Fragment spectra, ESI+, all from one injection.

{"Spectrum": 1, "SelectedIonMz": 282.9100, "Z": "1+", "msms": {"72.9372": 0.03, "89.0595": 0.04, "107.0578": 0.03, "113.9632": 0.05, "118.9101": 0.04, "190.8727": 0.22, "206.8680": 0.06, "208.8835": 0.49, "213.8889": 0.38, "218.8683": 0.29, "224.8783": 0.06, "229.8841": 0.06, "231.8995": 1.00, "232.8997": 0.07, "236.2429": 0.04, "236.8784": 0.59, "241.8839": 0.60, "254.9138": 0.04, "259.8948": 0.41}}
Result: Reads as inorganic or metal-containing ion. tR 5.4 min.

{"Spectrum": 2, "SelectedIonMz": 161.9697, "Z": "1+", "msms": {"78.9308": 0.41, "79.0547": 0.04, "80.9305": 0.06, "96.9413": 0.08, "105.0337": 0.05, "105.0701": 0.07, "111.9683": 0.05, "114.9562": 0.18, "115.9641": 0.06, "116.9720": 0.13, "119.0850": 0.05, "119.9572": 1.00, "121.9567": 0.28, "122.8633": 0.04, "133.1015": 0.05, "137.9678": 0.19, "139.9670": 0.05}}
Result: Reads as inorganic or metal-containing ion. tR 5.5 min.

{"Spectrum": 3, "SelectedIonMz": 432.2379, "Z": "1+", "msms": {"54.9028": 0.04, "119.0855": [1.00, "C9H11+"], "121.9861": 0.05, "135.0804": [0.28, "C9H11O+"], "227.8955": 0.06, "274.3078": 0.06}}
Result: Tentative composition C24H34NO6+. tR 5.6 min.

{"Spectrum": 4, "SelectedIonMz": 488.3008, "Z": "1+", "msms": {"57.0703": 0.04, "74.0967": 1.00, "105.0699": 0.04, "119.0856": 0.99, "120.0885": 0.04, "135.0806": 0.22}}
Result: Formula candidates: C28H42NO6+ 0.67. Assuming C28H42NO6+: peaks explained: 135.0806 C9H11O+, 119.0856 C9H11+, 105.0699 C8H9+, 74.0967 C4H12N+. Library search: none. tR 5.6 min.

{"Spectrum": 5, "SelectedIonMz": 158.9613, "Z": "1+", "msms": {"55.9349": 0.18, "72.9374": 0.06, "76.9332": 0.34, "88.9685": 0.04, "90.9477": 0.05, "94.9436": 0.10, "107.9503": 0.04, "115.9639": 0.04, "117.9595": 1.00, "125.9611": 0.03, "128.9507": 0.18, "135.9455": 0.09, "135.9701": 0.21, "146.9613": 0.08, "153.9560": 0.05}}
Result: Reads as inorganic or metal-containing ion. tR 5.7 min.

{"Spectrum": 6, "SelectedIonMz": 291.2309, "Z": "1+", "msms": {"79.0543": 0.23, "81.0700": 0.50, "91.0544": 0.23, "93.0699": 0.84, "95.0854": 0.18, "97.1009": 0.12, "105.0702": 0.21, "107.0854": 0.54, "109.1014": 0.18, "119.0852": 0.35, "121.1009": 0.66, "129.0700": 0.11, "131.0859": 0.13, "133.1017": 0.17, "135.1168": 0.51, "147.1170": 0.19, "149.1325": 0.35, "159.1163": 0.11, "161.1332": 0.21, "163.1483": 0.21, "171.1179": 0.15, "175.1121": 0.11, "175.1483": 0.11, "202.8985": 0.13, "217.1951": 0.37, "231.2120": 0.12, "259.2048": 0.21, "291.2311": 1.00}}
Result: Neutral losses: CH4O to 259.2048. Low-mass fragments fit 163.1483 C12H19+, 159.1163 C12H15+, 149.1325 C11H17+, 147.1170 C11H15+, 135.1168 C10H15+, 133.1017 C10H13+, 131.0859 C10H11+, 121.1009 C9H13+, 119.0852 C9H11+, 109.1014 C8H13+, 107.0854 C8H11+, 105.0702 C8H9+, 97.1009 C7H13+, 95.0854 C7H11+, 93.0699 C7H9+, 91.0544 C7H7+, 81.0700 C6H9+, 79.0543 C6H7+. Possible markers: 91.0544 (benzyl or tropylium). No confident formula. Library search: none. tR 5.8 min.

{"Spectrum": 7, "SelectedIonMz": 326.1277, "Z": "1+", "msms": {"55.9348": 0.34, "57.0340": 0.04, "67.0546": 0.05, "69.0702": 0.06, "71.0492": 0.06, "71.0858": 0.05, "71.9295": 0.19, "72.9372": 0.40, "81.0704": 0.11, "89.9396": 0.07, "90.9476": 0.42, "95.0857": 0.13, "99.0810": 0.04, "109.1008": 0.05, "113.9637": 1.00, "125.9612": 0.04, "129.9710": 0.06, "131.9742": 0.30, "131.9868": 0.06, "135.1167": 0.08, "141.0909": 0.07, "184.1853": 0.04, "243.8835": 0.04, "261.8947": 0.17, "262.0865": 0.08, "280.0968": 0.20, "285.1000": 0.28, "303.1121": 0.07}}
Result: Reads as iron adduct ion (FeC14H26N2O3+). tR 5.9 min.

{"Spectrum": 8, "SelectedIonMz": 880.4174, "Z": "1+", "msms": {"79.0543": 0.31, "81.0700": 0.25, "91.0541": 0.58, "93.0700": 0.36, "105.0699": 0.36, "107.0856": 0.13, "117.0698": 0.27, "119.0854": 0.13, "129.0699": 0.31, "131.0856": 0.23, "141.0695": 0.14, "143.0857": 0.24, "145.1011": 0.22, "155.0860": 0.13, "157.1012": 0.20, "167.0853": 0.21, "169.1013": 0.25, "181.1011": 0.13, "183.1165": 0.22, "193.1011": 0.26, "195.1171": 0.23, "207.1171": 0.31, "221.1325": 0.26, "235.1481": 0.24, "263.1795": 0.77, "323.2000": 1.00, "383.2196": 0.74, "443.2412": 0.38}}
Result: Low-mass fragments fit 169.1013 C13H13+, 157.1012 C12H13+, 155.0860 C12H11+, 145.1011 C11H13+, 143.0857 C11H11+, 141.0695 C11H9+, 131.0856 C10H11+, 129.0699 C10H9+, 119.0854 C9H11+, 117.0698 C9H9+, 107.0856 C8H11+, 105.0699 C8H9+, 93.0700 C7H9+, 91.0541 C7H7+, 81.0700 C6H9+, 79.0543 C6H7+. Possible markers: 91.0541 (benzyl or tropylium). No confident formula. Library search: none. tR 5.9 min.

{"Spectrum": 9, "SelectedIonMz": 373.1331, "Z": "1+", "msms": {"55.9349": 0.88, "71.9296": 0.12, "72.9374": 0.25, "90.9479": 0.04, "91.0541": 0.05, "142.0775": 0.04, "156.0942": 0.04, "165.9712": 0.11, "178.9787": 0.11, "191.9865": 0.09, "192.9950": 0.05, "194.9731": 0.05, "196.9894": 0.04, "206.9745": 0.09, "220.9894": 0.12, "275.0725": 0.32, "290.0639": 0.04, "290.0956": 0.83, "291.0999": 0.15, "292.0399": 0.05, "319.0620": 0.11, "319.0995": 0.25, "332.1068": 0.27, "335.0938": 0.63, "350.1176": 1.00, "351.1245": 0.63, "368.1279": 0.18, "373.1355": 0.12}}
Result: Reads as iron adduct ion (FeC16H30N2O2Cl+). tR 5.9 min.

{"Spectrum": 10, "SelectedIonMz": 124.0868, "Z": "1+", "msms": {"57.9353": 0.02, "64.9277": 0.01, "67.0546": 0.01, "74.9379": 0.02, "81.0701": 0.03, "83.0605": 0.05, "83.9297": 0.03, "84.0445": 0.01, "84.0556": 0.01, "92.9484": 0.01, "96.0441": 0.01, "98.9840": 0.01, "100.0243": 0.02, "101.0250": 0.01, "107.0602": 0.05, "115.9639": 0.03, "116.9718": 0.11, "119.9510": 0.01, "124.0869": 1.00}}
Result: Composition C6H10N3+; not identified further. tR 6.0 min.

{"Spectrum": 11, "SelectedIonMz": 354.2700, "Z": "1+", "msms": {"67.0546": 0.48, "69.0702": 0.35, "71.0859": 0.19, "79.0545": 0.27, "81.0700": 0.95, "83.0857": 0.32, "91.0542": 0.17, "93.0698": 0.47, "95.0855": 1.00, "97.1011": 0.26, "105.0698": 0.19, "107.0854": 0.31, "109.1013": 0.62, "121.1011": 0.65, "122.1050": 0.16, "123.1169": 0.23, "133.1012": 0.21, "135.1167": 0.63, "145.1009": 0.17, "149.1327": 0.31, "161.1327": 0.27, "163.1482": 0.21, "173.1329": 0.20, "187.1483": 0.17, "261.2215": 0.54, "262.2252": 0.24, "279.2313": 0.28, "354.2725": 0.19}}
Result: Low-mass fragments fit 149.1327 C11H17+, 145.1009 C11H13+, 135.1167 C10H15+, 133.1012 C10H13+, 123.1169 C9H15+, 121.1011 C9H13+, 109.1013 C8H13+, 107.0854 C8H11+, 105.0698 C8H9+, 97.1011 C7H13+, 95.0855 C7H11+, 93.0698 C7H9+, 91.0542 C7H7+, 83.0857 C6H11+, 81.0700 C6H9+, 79.0545 C6H7+, 71.0859 C5H11+, 69.0702 C5H9+, 67.0546 C5H7+. Possible markers: 91.0542 (benzyl or tropylium). No confident formula. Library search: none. tR 6.1 min.

{"Spectrum": 12, "SelectedIonMz": 211.1326, "Z": "1+", "msms": {"55.0547": [0.09, "C4H7+ (loss of C8H12O3)"], "56.0695": 0.06, "79.0545": [0.06, "C6H7+ (loss of C6H12O3)"], "81.0336": [0.62, "C5H5O+ (loss of C7H14O2)"], "81.0700": [0.12, "C6H9+ (loss of C6H10O3)"], "83.0492": [0.13, "C5H7O+ (loss of C7H12O2)"], "83.0854": [0.13, "C6H11+ (loss of C6H8O3)"], "88.9689": 0.08, "91.0384": [0.05, "C3H7O3+ (loss of C9H12)"], "91.0544": [0.10, "C7H7+ (loss of C5H12O3)"], "93.0698": [0.11, "C7H9+ (loss of C5H10O3)"], "95.0494": [0.24, "C6H7O+ (loss of C6H12O2)"], "95.0853": [0.13, "C7H11+ (loss of C5H8O3)"], "99.0441": [0.24, "C5H7O2+ (loss of C7H12O)"], "119.0852": [0.09, "C9H11+ (loss of C3H8O3)"], "119.9571": 0.48, "123.1174": [0.06, "C9H15+ (loss of C3H4O3)"], "128.9508": 1.00, "133.1009": [0.14, "C10H13+ (loss of C2H6O3)"], "137.9671": 0.08, "138.1473": 0.07, "146.9615": 0.57, "147.1163": [0.12, "C11H15+ (loss of CH2O2 + H2O)"], "175.1119": [0.10, "C12H15O+ (loss of 2 H2O)"], "193.1223": [0.35, "C12H17O2+ (loss of H2O)"]}}
Result: Tentative composition C12H19O3+. tR 6.1 min.

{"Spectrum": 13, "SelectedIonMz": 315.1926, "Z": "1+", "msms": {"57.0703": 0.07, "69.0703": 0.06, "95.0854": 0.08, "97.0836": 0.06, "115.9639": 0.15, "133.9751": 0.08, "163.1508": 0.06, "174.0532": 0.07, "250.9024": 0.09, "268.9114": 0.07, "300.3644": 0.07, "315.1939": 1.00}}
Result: Tentative composition C18H28NaO3+. A better scan would help confirm this. tR 6.2 min.

{"Spectrum": 14, "SelectedIonMz": 441.2613, "Z": "1+", "msms": {"50.0354": 0.05, "57.0853": 0.05, "59.0494": [0.08, "C3H7O+"], "60.0811": 0.06, "85.0284": [0.35, "C4H5O2+"], "89.0598": 0.14, "133.0861": 0.09, "441.2603": [1.00, "precursor"]}}
Result: Tentative composition C25H38NaO5+. A better scan would help confirm this. tR 6.2 min.

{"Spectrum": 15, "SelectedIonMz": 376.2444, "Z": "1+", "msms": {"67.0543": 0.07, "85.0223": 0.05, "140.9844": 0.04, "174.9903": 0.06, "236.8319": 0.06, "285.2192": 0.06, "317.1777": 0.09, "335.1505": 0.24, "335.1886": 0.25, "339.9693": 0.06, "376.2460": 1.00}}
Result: Composition C20H35NNaO4+; not identified further. This ion alone may not settle the call. tR 6.3 min.

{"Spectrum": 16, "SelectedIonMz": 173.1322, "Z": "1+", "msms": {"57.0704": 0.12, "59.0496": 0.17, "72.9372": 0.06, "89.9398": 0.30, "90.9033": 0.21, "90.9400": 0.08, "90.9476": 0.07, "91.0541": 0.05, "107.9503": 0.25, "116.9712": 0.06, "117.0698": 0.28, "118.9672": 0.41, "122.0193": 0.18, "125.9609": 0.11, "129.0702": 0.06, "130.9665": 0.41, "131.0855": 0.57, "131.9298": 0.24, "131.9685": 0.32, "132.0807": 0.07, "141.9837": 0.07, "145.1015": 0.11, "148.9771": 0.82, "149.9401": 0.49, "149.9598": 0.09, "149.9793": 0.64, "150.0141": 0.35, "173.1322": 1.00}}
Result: Tentative composition C13H17+. A better scan would help confirm this. Much of the strong signal is not assigned to this ion. tR 6.4 min.

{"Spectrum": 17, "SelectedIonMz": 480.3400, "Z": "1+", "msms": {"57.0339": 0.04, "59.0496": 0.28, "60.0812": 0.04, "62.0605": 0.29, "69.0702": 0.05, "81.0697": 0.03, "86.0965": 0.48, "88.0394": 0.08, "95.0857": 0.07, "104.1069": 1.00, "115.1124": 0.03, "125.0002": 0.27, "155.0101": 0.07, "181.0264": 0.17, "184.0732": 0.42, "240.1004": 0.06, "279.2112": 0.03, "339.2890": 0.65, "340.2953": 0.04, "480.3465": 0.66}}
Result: Low-mass fragments fit 104.1069 C5H14NO+, 95.0857 C7H11+, 88.0394 C3H6NO2+, 86.0965 C5H12N+, 69.0702 C5H9+, 62.0605 C2H8NO+, 59.0496 C3H7O+. Possible markers: 104.1069 (choline). No confident formula. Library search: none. tR 6.4 min.

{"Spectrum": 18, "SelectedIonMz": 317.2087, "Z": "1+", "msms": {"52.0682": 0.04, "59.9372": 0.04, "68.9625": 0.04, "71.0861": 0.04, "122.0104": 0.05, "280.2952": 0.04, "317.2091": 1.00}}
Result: Tentative composition C18H30NaO3+. A better scan would help confirm this. tR 6.4 min.

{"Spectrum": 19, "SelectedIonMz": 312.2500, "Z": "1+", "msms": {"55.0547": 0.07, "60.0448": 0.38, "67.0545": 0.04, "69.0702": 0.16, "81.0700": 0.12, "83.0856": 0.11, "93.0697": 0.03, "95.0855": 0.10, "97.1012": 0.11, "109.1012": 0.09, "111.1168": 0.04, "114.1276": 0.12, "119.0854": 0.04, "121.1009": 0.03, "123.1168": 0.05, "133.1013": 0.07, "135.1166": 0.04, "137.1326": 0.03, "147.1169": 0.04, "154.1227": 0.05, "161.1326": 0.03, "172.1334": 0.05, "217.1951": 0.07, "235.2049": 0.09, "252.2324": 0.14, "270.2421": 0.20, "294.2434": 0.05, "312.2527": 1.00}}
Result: Low-mass fragments fit 114.1276 C7H16N+, 111.1168 C8H15+, 109.1012 C8H13+, 97.1012 C7H13+, 95.0855 C7H11+, 93.0697 C7H9+, 83.0856 C6H11+, 81.0700 C6H9+, 69.0702 C5H9+, 67.0545 C5H7+, 60.0448 C2H6NO+, 55.0547 C4H7+. No confident formula. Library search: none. tR 6.4 min.

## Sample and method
Sample origin: Mus musculus
Instrument: Q Exactive
Preparation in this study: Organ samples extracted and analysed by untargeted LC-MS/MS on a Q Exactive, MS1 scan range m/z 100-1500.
Run details: sex: female; material: trachea
Data set: ABX 3D Mouse Plates 22-28
Tags: 3DMouse
